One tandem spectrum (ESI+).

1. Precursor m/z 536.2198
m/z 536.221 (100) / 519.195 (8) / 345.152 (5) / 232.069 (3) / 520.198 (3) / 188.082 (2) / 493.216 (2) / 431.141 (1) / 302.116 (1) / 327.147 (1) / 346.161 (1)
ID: Ion formula probably C23H35N3NaO10+. Another ion of the same compound would help confirm this. Estimated probability 0.68. tR 197 s.
Peaks: 536.221 C23H35N3NaO10+ precursor; 519.195 C23H32N2NaO10+; 493.216 C22H34N2NaO9+; 232.069 C9H11N3NaO3+; 188.082 C10H10N3O+

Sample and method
Organism or sample type: Homo sapiens
Mass spectrometer: Q Exactive
Preparation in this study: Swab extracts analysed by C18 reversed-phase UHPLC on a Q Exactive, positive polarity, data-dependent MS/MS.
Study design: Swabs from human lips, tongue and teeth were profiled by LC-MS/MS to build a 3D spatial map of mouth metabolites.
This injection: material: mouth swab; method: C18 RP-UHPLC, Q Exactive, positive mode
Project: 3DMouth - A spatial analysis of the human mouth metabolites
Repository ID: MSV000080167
